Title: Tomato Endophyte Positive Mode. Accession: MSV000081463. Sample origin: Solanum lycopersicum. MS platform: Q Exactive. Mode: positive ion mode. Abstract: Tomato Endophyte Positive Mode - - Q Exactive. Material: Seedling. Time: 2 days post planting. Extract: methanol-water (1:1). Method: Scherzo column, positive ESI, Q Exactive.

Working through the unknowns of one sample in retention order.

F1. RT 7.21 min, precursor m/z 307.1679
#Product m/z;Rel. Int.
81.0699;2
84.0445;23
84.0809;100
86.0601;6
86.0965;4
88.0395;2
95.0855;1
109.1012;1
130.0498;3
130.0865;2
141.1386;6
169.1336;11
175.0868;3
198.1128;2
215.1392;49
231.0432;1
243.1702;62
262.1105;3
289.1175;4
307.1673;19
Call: Ranked ion formulas (unconfirmed): C13H27N2O4S+ (95% of fragment height). Top candidate: [M+H]+ of C13H26N2O4S. If C13H27N2O4S+: assigned ions: 243.1702 C12H23N2O3+, 215.1392 C10H19N2O3+, 169.1336 C9H17N2O+, 141.1386 C8H17N2+, 86.0601 C4H8NO+, 84.0809 C5H10N+, 84.0445 C4H6NO+.

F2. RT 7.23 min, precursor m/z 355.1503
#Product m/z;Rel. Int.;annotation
82.0654;3;
110.0601;14;C6H8NO+
126.0549;6;C6H8NO2+
128.0707;2;
135.0444;2;
136.0757;29;C8H10NO+
138.0550;2;
145.0287;2;
152.0704;2;
163.0391;14;C9H7O3+
164.0707;100;C9H10NO2+
168.0660;2;
182.0813;66;C9H12NO3+
256.0966;1;
259.1071;1;
301.1180;1;
302.1013;2;
319.1296;3;
320.1138;1;
Call: Ion formula probably C16H23N2O7+. This ion alone may not settle the call. Confidence 0.63.

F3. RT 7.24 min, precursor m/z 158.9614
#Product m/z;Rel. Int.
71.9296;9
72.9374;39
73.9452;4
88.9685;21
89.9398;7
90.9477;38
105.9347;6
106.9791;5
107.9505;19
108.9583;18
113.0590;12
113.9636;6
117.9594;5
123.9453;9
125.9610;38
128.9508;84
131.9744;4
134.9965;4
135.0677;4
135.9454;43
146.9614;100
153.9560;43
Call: Likely inorganic or metal-containing ion. Confidence 0.80.

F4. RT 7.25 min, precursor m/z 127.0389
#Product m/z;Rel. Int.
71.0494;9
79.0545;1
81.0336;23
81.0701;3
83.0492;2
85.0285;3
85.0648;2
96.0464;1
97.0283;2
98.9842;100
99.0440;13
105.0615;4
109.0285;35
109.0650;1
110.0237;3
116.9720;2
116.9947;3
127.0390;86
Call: The ion is C6H7O3+.

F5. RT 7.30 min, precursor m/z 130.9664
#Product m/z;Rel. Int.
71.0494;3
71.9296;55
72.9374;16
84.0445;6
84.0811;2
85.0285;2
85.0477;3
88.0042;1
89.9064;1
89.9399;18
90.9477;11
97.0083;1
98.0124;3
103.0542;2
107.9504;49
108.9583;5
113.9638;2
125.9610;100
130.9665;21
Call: Likely inorganic or metal-containing ion. Confidence 0.80.

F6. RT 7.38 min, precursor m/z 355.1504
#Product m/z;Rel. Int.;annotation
82.0653;3;
110.0601;14;C6H8NO+
126.0549;6;C6H8NO2+
128.0706;2;
136.0757;30;C8H10NO+
138.0550;2;
152.0703;2;
163.0391;3;
164.0707;100;C9H10NO2+
180.0780;1;
182.0813;73;C9H12NO3+
256.0964;1;
259.1084;1;
301.1180;1;
302.1010;2;
319.1286;4;
320.1125;1;
337.1391;1;
Call: Ion formula probably C16H23N2O7+. This ion alone may not settle the call. Confidence 0.71.

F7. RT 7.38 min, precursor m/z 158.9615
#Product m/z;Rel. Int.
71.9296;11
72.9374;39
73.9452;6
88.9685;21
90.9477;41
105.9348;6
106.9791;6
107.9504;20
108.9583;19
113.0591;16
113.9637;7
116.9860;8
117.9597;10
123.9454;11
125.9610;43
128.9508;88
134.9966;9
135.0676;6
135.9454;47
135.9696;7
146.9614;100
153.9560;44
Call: Likely inorganic or metal-containing ion. Confidence 0.80.

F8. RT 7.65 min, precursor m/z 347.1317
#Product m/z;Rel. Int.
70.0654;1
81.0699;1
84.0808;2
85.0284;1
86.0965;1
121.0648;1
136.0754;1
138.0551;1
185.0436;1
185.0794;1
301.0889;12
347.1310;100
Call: Losses from the precursor: C2H6O to 301.0889, C6H10O5 to 185.0794. Fragments with one fitting formula: 138.0551 C7H8NO2+, 121.0648 C8H9O+, 86.0965 C5H12N+, 85.0284 C4H5O2+, 84.0808 C5H10N+, 81.0699 C6H9+, 70.0654 C4H8N+.

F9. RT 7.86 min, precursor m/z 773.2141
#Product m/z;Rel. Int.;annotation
71.0494;7;C4H7O+
85.0285;11;C4H5O2+
97.0284;1;
129.0546;2;
303.0493;100;C15H11O7+
465.1028;15;C21H21O12+
Call: Likely formula C33H40O21 ([M+H]+, ion C33H41O21+). Class: Flavonoids. Confidence 1.00.
Ranked candidates for C33H40O21 [M+H]+: 0.08 CC1OC(OC2C(Oc3c(-c4ccc(O)c(O)c4)oc4cc(OC5OC(CO)C(O)C(O)C5O)cc(O)c4c3=O)OC(CO)C(O)C2O)C(O)C(O)C1O; 0.04 CC1OC(OCC2OC(Oc3c(-c4ccc(O)cc4)oc4cc(O)c(OC5OC(CO)C(O)C(O)C5O)c(O)c4c3=O)C(O)C(O)C2O)C(O)C(O)C1O; 0.03 CC1OC(OCC2OC(Oc3cc(O)c4c(=O)c(OC5OC(CO)C(O)C(O)C5O)c(-c5ccc(O)c(O)c5)oc4c3)C(O)C(O)C2O)C(O)C(O)C1O; 0.85 not listed

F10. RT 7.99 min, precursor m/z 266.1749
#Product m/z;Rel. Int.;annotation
72.0811;2;
84.0809;1;
87.0805;51;C5H11O+
117.0698;6;C9H9+
123.0441;2;
137.0600;3;
145.0649;16;C10H9O+
146.0603;2;
149.0598;3;
161.0599;11;
163.0755;19;C10H11O2+
164.0707;74;C9H10NO2+
166.0861;1;
175.0757;5;
177.0790;2;
180.1020;37;C10H14NO2+ loss of C5H10O
189.0909;1;
199.1115;1;
217.1226;11;C14H17O2+ loss of CH7NO
220.1337;2;
234.1490;42;C14H20NO2+ loss of CH4O
266.1749;100;precursor
Call: Likely formula C15H23NO3 ([M+H]+, ion C15H24NO3+). Confidence 0.86.

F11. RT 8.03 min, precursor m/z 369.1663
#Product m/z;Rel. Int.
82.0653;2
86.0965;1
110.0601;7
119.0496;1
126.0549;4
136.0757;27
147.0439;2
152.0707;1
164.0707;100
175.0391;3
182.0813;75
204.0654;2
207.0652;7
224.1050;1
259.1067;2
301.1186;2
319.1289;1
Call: Ranked ion formulas (unconfirmed): C17H25N2O7+ (100% of fragment height). Fragments with one fitting formula: 136.0757 C8H10NO+, 110.0601 C6H8NO+. Often a marker: 136.0757 (tyrosine immonium); isomers are possible.

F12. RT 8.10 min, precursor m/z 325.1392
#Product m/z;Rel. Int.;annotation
71.0494;4;
81.0336;13;C5H5O+
85.0285;2;
99.0441;6;C5H7O2+
117.0546;2;
118.0652;2;
145.0761;3;
147.0916;4;C9H11N2+
163.0392;2;
173.0710;7;C10H9N2O+
175.0866;6;C10H11N2O+
191.0815;100;C10H11N2O2+ from *n1c(=O)c(=O)[nH]c2cc(C)c(C)cc21
233.0936;1;
289.1181;2;
307.1281;31;C15H19N2O5+ loss of H2O
325.1390;18;precursor
Call: Likely Quinoxalinedione + 2Methyl +, Cc1cc2[nH]c(=O)c(=O)n(CC(O)C(O)C(O)CO)c2cc1C (C15H20N2O6, [M+H]+). Class: Diazanaphthalenes. Confidence 0.84.
Ranked candidates for C15H20N2O6 [M+H]+: 0.84 Quinoxalinedione + 2Methyl +, Cc1cc2[nH]c(=O)c(=O)n(CC(O)C(O)C(O)CO)c2cc1C; 0.16 not listed

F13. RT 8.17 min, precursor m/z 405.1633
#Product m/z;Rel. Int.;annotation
132.0417;1;
148.0369;1;
175.0609;1;
178.0477;2;C7H9NNaO3+
179.0553;4;C6H11O6+
192.0631;2;C8H11NNaO3+
204.0632;18;C9H11NNaO3+
206.0425;26;C8H9NNaO4+
234.0737;3;C10H13NNaO4+
235.0816;5;C9H15O7+
299.0995;1;C14H16N2NaO4+
311.0989;1;
341.1115;1;
345.1420;3;C16H22N2NaO5+ loss of C2H4O2
359.1217;3;C16H20N2NaO6+ loss of C2H6O
387.1531;6;C18H24N2NaO6+ loss of H2O
405.1636;100;precursor
Call: Ion formula probably C18H26N2NaO7+. This ion alone may not settle the call. Confidence 0.53.

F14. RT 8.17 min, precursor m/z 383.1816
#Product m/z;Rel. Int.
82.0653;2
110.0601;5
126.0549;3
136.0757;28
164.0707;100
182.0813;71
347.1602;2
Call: Ranked ion formulas (unconfirmed): C18H27N2O7+ (100% of fragment height). Top candidate: [M+H]+ of C18H26N2O7. If C18H27N2O7+: peaks explained: 182.0813 C9H12NO3+, 164.0707 C9H10NO2+, 136.0757 C8H10NO+, 110.0601 C6H8NO+.

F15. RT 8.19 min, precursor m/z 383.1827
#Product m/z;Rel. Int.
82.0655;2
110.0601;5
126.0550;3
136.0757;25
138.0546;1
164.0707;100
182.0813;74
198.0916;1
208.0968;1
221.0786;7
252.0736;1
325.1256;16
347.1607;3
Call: Fragments with one fitting formula: 136.0757 C8H10NO+, 110.0601 C6H8NO+. Often a marker: 136.0757 (tyrosine immonium); isomers are possible.

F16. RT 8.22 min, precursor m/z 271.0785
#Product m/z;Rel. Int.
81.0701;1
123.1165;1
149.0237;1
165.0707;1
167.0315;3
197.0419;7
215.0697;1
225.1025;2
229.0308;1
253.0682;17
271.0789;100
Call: Ranked ion formulas (unconfirmed): C10H16NaO7+ (72% of fragment height); C16H15O2S+ (60% of fragment height). Losses from the precursor: H2O to 253.0682.

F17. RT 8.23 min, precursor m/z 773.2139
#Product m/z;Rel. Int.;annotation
71.0494;5;C4H7O+
85.0285;10;C4H5O2+
97.0285;1;
127.0390;1;
129.0546;2;
145.0494;1;
303.0494;100;C15H11O7+
447.3468;1;
465.1032;18;C21H21O12+
Call: Likely formula C33H40O21 ([M+H]+, ion C33H41O21+). Class: Flavonoids. Confidence 1.00.
Ranked candidates for C33H40O21 [M+H]+: 0.08 CC1OC(OC2C(Oc3c(-c4ccc(O)c(O)c4)oc4cc(OC5OC(CO)C(O)C(O)C5O)cc(O)c4c3=O)OC(CO)C(O)C2O)C(O)C(O)C1O; 0.04 CC1OC(OCC2OC(Oc3c(-c4ccc(O)cc4)oc4cc(O)c(OC5OC(CO)C(O)C(O)C5O)c(O)c4c3=O)C(O)C(O)C2O)C(O)C(O)C1O; 0.03 CC1OC(OCC2OC(Oc3cc(O)c4c(=O)c(OC5OC(CO)C(O)C(O)C5O)c(-c5ccc(O)c(O)c5)oc4c3)C(O)C(O)C2O)C(O)C(O)C1O; 0.85 not listed

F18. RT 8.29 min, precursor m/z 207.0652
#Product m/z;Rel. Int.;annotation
85.0285;12;C4H5O2+
91.0542;34;C7H7+
93.0699;13;C7H9+
95.0855;100;
105.0698;20;C8H9+
107.0855;23;C8H11+ loss of C3O4
119.0492;39;C8H7O+ loss of C3H4O3
119.0855;34;C9H11+ loss of C2O4
121.1012;23;
123.0804;65;C8H11O+ loss of C3O3
123.1167;15;
133.1012;9;
147.0440;33;C9H7O2+ loss of C2H4O2
147.0803;10;
147.1168;25;
149.0962;54;
161.1325;26;
165.1275;13;
175.0390;39;C10H7O3+ loss of CH4O
189.1274;33;
192.0417;13;C10H8O4+•
207.0653;21;precursor
Call: The ion is C11H11O4+. Confidence 0.97.

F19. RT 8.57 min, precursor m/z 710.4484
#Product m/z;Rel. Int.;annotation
70.0655;8;C4H8N+
73.0287;17;C3H5O2+
79.0545;2;C6H7+
81.0700;3;C6H9+
85.0286;6;C4H5O2+
97.0285;7;C5H5O2+
105.0699;5;C8H9+
107.0857;4;C8H11+
114.0915;5;C6H12NO+
115.0390;6;C5H7O3+
119.0856;3;C9H11+
124.1122;5;C8H14N+
126.1278;8;C8H16N+
133.1013;3;C10H13+
145.1012;4;C11H13+
147.1168;8;C11H15+
159.1169;5;C12H15+
161.1326;17;C12H17+
173.1326;3;C13H17+
255.2107;11;C19H27+
692.4387;9;C38H62NO10+ loss of H2O
710.4481;100;precursor
Call: [M+H]+ of C38H63NO11; a weak lead is CC1CCC2(NC1)OC1CC3C4CCC5CC(OC6OC(CO)C(OC7OCC(O)C(O)C7O)C(O)C6O)CCC5(C)C4CCC3(C)C1C2C or something close to it. Class: Steroids and steroid derivatives. Confidence 0.51.
Ranked candidates for C38H63NO11 [M+H]+: 0.33 CC1CCC2(NC1)OC1CC3C4CCC5CC(OC6OC(CO)C(OC7OCC(O)C(O)C7O)C(O)C6O)CCC5(C)C4CCC3(C)C1C2C; 0.04 CC1CCC2(NC1)OC1CC3C4CCC5CC(OC6OC(CO)C(O)C(OC7OCC(O)C(O)C7O)C6O)CCC5(C)C4CCC3(C)C1C2C; 0.03 CC1CCC2(NC1)OC1CC3C4CCC5CC(OC6OC(COC7OCC(O)C(O)C7O)C(O)C(O)C6O)CCC5(C)C4CCC3(C)C1C2C; 0.60 not listed

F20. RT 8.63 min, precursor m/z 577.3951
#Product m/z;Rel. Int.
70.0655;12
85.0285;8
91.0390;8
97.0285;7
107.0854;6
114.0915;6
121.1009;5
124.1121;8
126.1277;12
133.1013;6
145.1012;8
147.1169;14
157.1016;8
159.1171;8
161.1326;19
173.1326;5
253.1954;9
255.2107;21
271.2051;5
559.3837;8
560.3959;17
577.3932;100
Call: Ion formula probably C33H54NO7+. The selected precursor is its M+1 isotope peak. Confidence 0.75.

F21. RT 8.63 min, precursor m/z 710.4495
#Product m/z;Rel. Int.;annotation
70.0655;8;C4H8N+
73.0287;17;C3H5O2+
81.0701;3;C6H9+
85.0285;7;C4H5O2+
97.0285;7;C5H5O2+
105.0699;5;C8H9+
107.0856;4;C8H11+
114.0914;4;C6H12NO+
115.0389;6;C5H7O3+
124.1122;6;C8H14N+
126.1278;7;C8H16N+
133.1015;3;C10H13+
145.1012;5;C11H13+
147.1169;8;C11H15+
159.1172;5;C12H15+
161.1326;18;C12H17+
173.1327;4;C13H17+
255.2108;12;C19H27+
271.2058;4;C19H27O+
272.2091;3;
692.4379;9;C38H62NO10+ loss of H2O
710.4481;100;precursor
Call: [M+H]+ of C38H63NO11; a weak lead is CC1CCC2(NC1)OC1CC3C4CCC5CC(OC6OC(CO)C(OC7OCC(O)C(O)C7O)C(O)C6O)CCC5(C)C4CCC3(C)C1C2C or something close to it. Class: Steroids and steroid derivatives. Confidence 0.51.
Ranked candidates for C38H63NO11 [M+H]+: 0.33 CC1CCC2(NC1)OC1CC3C4CCC5CC(OC6OC(CO)C(OC7OCC(O)C(O)C7O)C(O)C6O)CCC5(C)C4CCC3(C)C1C2C; 0.04 CC1CCC2(NC1)OC1CC3C4CCC5CC(OC6OC(CO)C(O)C(OC7OCC(O)C(O)C7O)C6O)CCC5(C)C4CCC3(C)C1C2C; 0.03 CC1CCC2(NC1)OC1CC3C4CCC5CC(OC6OC(COC7OCC(O)C(O)C7O)C(O)C(O)C6O)CCC5(C)C4CCC3(C)C1C2C; 0.60 not listed

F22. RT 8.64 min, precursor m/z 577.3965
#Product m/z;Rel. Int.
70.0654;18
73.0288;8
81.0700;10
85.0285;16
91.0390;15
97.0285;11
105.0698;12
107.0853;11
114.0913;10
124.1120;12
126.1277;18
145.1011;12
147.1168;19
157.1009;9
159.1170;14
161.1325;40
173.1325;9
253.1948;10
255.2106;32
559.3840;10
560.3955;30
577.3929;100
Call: Ranked ion formulas (unconfirmed): C31H53N4O6+ (100% of fragment height); C29H58N2O7P+ (96% of fragment height). Fragments with one fitting formula: 173.1325 C13H17+, 161.1325 C12H17+, 159.1170 C12H15+, 157.1009 C12H13+, 147.1168 C11H15+, 145.1011 C11H13+, 126.1277 C8H16N+, 124.1120 C8H14N+, 114.0913 C6H12NO+, 107.0853 C8H11+, 105.0698 C8H9+, 97.0285 C5H5O2+, 91.0390 C3H7O3+, 85.0285 C4H5O2+, 81.0700 C6H9+, 73.0288 C3H5O2+, 70.0654 C4H8N+. Often a marker: 70.0654 (proline immonium); isomers are possible.
